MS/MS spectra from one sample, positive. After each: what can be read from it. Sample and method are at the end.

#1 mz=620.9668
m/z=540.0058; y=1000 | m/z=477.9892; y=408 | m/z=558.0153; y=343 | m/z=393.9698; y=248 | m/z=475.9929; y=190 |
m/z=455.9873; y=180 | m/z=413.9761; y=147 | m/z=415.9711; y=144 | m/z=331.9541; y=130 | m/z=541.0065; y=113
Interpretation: Reads as inorganic or metal-containing ion. (p = 0.80). tR 0.5 min.

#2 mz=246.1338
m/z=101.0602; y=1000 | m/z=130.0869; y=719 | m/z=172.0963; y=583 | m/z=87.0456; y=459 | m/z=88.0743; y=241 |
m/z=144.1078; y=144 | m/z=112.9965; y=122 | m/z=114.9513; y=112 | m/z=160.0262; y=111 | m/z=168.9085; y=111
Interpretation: Likely formula C11H19NO5 ([M+H]+, ion C11H20NO5+). (p = 0.80). tR 3.8 min.
Peaks:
101.0602 = C5H9O2+
130.0869 = C6H12NO2+
172.0963 = C8H14NO3+ (C3H6O2 lost)

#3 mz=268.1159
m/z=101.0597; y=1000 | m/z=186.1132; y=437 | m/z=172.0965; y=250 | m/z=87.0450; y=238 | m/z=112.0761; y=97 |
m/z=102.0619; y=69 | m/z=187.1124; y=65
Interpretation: Small ions: 112.0761 C6H10NO+, 101.0597 C5H9O2+. tR 3.8 min.

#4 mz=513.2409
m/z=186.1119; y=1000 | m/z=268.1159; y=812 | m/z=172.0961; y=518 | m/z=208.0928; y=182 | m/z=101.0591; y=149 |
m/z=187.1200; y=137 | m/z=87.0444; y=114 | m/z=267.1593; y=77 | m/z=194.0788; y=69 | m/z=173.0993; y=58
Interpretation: Ion formula probably C22H38N2NaO10+. (p = 0.78). tR 3.8 min.
Peaks:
87.0444 = C4H7O2+
101.0591 = C5H9O2+
172.0961 = C8H14NO3+
186.1119 = C9H16NO3+
187.1200 = C10H16N2Na+
194.0788 = C8H13NNaO3+
267.1593 = C15H23O4+
268.1159 = C11H19NNaO5+

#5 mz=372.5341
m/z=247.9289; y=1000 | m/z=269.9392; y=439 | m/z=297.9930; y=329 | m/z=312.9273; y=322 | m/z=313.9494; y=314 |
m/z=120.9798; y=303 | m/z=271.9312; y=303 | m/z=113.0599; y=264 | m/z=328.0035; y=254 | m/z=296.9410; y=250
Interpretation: Reads as inorganic or metal-containing ion. (p = 0.65). tR 4.8 min.

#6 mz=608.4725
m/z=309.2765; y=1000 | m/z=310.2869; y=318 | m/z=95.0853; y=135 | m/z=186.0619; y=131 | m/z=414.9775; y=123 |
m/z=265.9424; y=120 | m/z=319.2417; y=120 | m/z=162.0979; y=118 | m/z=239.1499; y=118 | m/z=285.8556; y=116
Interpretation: Small ions: 95.0853 C7H11+. tR 8.8 min.

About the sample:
Source: Rattus norvegicus
Acquired on: maXis
Sample metadata: blank injection
Study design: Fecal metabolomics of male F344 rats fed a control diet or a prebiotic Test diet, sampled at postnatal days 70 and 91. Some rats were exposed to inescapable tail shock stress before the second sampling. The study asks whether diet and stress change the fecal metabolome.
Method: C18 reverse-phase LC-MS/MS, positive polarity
Material: feces
Dataset: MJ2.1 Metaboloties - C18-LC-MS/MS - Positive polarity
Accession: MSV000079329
